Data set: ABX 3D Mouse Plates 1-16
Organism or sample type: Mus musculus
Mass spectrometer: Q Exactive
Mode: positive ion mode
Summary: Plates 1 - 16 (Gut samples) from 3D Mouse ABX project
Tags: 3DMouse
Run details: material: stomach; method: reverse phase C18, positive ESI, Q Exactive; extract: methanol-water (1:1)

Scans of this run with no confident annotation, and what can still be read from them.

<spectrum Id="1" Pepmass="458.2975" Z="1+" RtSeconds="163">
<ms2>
  <p x="86.0966" rel="1000" ion="C5H12N+"/>
  <p x="70.0655" rel="596" ion="C4H8N+"/>
  <p x="72.0811" rel="447" ion="C4H10N+"/>
  <p x="129.1024" rel="297" ion="C6H13N2O+"/>
  <p x="84.0810" rel="293" ion="C5H10N+"/>
  <p x="185.1650" rel="221" ion="C10H21N2O+"/>
  <p x="110.0713" rel="221" ion="C5H8N3+"/>
  <p x="246.1450" rel="152" ion="C10H20N3O4+"/>
  <p x="120.0807" rel="146" ion="C8H10N+"/>
  <p x="136.0759" rel="127" ion="C8H10NO+"/>
</ms2>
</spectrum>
Tentative composition C21H40N5O6+. Likely class: Polypeptides.

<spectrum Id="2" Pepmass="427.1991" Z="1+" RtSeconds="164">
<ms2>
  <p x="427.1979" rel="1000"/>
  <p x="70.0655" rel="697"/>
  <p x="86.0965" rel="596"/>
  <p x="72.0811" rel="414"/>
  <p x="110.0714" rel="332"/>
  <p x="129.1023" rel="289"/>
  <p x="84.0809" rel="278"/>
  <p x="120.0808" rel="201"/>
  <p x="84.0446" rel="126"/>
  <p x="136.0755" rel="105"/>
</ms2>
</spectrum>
By mass alone: 136.0755 C8H10NO+, 129.1023 C6H13N2O+, 120.0808 C8H10N+, 110.0714 C5H8N3+, 86.0965 C5H12N+, 84.0809 C5H10N+, 84.0446 C4H6NO+, 72.0811 C4H10N+, 70.0655 C4H8N+. Tentative formulas, best first: C20H32N2O6P+, score 0.37. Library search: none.

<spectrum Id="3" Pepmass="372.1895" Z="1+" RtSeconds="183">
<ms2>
  <p x="372.1897" rel="1000" ion="C18H27N3NaO4+ precursor"/>
  <p x="86.0965" rel="584" ion="C5H12N+"/>
  <p x="70.0656" rel="376" ion="C4H8N+"/>
  <p x="129.1020" rel="196" ion="C6H13N2O+"/>
  <p x="72.0810" rel="161" ion="C4H10N+"/>
  <p x="120.0810" rel="153" ion="C8H10N+"/>
  <p x="110.0714" rel="151" ion="C5H8N3+"/>
  <p x="84.0810" rel="133" ion="C5H10N+"/>
  <p x="136.0763" rel="57" ion="C8H10NO+"/>
  <p x="228.1337" rel="44"/>
</ms2>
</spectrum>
[M+Na]+ of C18H27N3O4; a weak lead is Ala-Leu-Phe, CC(C)CC(NC(=O)C(C)N)C(=O)NC(Cc1ccccc1)C(=O)O or something close to it. This ion alone may not settle the call.

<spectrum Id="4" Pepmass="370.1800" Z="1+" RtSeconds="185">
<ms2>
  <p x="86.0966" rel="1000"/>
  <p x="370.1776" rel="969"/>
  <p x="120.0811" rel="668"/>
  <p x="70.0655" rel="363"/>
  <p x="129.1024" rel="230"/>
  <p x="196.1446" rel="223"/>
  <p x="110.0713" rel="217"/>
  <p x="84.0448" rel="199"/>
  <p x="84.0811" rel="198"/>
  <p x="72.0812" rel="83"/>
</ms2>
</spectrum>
By mass alone: 129.1024 C6H13N2O+, 120.0811 C8H10N+, 110.0713 C5H8N3+, 86.0966 C5H12N+, 84.0811 C5H10N+, 84.0448 C4H6NO+, 72.0812 C4H10N+, 70.0655 C4H8N+. Tentative formulas, best first: C17H28N3O4S+, score 0.17. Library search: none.

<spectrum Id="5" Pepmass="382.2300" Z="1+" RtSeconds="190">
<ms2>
  <p x="382.2316" rel="1000" ion="C17H33N3NaO5+ precursor"/>
  <p x="86.0965" rel="928" ion="C5H12N+"/>
  <p x="338.2051" rel="705" ion="C15H29N3NaO4+ (C2H4O lost)"/>
  <p x="120.0808" rel="667" ion="C8H10N+"/>
  <p x="70.0655" rel="632" ion="C4H8N+"/>
  <p x="281.1831" rel="552" ion="C13H26N2NaO3+ (C4H7NO2 lost)"/>
  <p x="72.0811" rel="386" ion="C4H10N+"/>
  <p x="84.0809" rel="351" ion="C5H10N+"/>
  <p x="129.1025" rel="145" ion="C6H13N2O+"/>
  <p x="110.0716" rel="141" ion="C5H8N3+"/>
</ms2>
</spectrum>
Ion C17H33N3NaO5+, likely [M+Na]+ of C17H33N3O5; structure open.

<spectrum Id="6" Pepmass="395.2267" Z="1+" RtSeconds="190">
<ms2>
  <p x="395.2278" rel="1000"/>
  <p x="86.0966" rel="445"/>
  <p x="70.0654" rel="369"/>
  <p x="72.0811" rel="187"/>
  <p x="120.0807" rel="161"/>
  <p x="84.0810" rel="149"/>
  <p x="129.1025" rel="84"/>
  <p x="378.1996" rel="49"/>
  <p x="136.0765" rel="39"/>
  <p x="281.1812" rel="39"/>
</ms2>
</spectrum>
Mass differences fit NH3 to 378.1996. By mass alone: 129.1025 C6H13N2O+, 120.0807 C8H10N+, 86.0966 C5H12N+, 84.0810 C5H10N+, 72.0811 C4H10N+, 70.0654 C4H8N+. Tentative formulas, best first: C17H32N4NaO5+, score 0.28. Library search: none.

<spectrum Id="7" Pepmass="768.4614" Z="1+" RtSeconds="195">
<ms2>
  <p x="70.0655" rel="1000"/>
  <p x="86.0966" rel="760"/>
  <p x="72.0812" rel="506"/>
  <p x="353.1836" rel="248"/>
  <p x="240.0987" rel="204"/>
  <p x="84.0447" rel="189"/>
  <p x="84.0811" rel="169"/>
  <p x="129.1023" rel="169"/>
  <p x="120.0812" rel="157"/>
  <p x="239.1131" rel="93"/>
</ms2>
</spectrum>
By mass alone: 129.1023 C6H13N2O+, 120.0812 C8H10N+, 86.0966 C5H12N+, 84.0811 C5H10N+, 84.0447 C4H6NO+, 72.0812 C4H10N+, 70.0655 C4H8N+. No confident formula. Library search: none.

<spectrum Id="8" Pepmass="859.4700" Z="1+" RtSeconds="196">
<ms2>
  <p x="70.0655" rel="1000" ion="C4H8N+"/>
  <p x="86.0966" rel="397" ion="C5H12N+"/>
  <p x="84.0447" rel="218" ion="C4H6NO+"/>
  <p x="72.0813" rel="189" ion="C4H10N+"/>
  <p x="129.1026" rel="167" ion="C6H13N2O+"/>
  <p x="217.1345" rel="91" ion="C13H17N2O+"/>
  <p x="101.0712" rel="81" ion="C4H9N2O+"/>
  <p x="110.0717" rel="79" ion="C5H8N3+"/>
  <p x="84.0809" rel="65" ion="C5H10N+"/>
  <p x="129.0660" rel="63" ion="C5H9N2O2+"/>
</ms2>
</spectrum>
Ion C40H63N10O11+, likely [M+H]+ of C40H62N10O11; structure open.

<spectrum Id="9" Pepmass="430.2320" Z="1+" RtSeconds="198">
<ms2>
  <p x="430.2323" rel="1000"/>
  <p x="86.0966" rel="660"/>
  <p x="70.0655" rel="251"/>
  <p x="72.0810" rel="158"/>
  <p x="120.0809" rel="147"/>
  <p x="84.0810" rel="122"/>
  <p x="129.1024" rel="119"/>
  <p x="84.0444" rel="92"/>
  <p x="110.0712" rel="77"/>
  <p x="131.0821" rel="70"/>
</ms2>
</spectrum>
By mass alone: 131.0821 C5H11N2O2+, 129.1024 C6H13N2O+, 120.0809 C8H10N+, 110.0712 C5H8N3+, 86.0966 C5H12N+, 84.0810 C5H10N+, 84.0444 C4H6NO+, 72.0810 C4H10N+, 70.0655 C4H8N+. No confident formula. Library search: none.

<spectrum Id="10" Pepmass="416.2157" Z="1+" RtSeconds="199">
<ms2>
  <p x="416.2161" rel="1000" ion="C20H31N3NaO5+ precursor"/>
  <p x="86.0965" rel="698" ion="C5H12N+"/>
  <p x="372.1898" rel="679" ion="C18H27N3NaO4+ (C2H4O lost)"/>
  <p x="315.1676" rel="358" ion="C16H24N2NaO3+ (C4H7NO2 lost)"/>
  <p x="70.0655" rel="226" ion="C4H8N+"/>
  <p x="72.0813" rel="141" ion="C4H10N+"/>
  <p x="120.0806" rel="116" ion="C8H10N+"/>
  <p x="129.1021" rel="105" ion="C6H13N2O+"/>
  <p x="373.1943" rel="86"/>
  <p x="84.0809" rel="83" ion="C5H10N+"/>
</ms2>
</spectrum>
Ion C20H31N3NaO5+, likely [M+Na]+ of C20H31N3O5; structure open. Likely class: Polypeptides. This ion alone may not settle the call.

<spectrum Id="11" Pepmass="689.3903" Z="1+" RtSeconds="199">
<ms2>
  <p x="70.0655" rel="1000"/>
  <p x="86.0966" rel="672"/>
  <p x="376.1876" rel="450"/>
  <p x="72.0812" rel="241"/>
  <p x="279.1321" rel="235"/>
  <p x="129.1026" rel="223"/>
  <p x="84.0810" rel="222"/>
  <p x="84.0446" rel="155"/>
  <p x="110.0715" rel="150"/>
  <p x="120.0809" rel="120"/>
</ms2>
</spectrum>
By mass alone: 129.1026 C6H13N2O+, 120.0809 C8H10N+, 110.0715 C5H8N3+, 86.0966 C5H12N+, 84.0810 C5H10N+, 84.0446 C4H6NO+, 72.0812 C4H10N+, 70.0655 C4H8N+. No confident formula. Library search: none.

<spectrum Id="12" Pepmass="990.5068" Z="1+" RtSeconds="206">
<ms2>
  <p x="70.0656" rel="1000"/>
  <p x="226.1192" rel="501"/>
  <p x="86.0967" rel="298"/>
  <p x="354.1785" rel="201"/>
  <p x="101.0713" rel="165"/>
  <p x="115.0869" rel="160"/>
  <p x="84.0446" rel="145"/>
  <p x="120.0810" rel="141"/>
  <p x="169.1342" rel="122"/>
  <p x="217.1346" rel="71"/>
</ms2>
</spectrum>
By mass alone: 169.1342 C9H17N2O+, 120.0810 C8H10N+, 115.0869 C5H11N2O+, 101.0713 C4H9N2O+, 86.0967 C5H12N+, 84.0446 C4H6NO+, 70.0656 C4H8N+. No confident formula. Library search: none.

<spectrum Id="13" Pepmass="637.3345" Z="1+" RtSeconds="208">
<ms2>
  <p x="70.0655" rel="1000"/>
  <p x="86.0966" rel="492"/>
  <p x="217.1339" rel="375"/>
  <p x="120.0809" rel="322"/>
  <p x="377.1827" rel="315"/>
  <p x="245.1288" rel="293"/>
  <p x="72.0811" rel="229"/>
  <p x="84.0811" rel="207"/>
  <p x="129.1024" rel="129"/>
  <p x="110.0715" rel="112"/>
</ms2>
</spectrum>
By mass alone: 129.1024 C6H13N2O+, 120.0809 C8H10N+, 110.0715 C5H8N3+, 86.0966 C5H12N+, 84.0811 C5H10N+, 72.0811 C4H10N+, 70.0655 C4H8N+. No confident formula. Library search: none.

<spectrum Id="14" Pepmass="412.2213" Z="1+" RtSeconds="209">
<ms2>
  <p x="412.2214" rel="1000" ion="C23H30N3O4+ precursor"/>
  <p x="177.0549" rel="766" ion="C10H9O3+"/>
  <p x="147.0445" rel="268" ion="C9H7O2+"/>
  <p x="86.0965" rel="212" ion="C5H12N+"/>
  <p x="70.0655" rel="195" ion="C4H8N+"/>
  <p x="145.0284" rel="193" ion="C9H5O2+"/>
  <p x="235.1447" rel="172" ion="C13H19N2O2+ (C10H11NO2 lost)"/>
  <p x="178.0583" rel="154"/>
  <p x="72.0810" rel="140" ion="C4H10N+"/>
  <p x="120.0814" rel="53" ion="C8H10N+"/>
</ms2>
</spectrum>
Ion C23H30N3O4+, likely [M+H]+ of C23H29N3O4; structure open. A better scan would help confirm this.

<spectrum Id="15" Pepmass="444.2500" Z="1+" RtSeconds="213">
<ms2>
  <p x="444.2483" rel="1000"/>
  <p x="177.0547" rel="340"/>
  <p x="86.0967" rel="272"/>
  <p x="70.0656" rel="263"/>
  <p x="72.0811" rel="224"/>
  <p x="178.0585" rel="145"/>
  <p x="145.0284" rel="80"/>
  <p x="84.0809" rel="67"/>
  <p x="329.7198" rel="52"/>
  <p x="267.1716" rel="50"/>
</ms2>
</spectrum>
By mass alone: 86.0967 C5H12N+, 84.0809 C5H10N+, 72.0811 C4H10N+, 70.0656 C4H8N+. No confident formula. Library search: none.
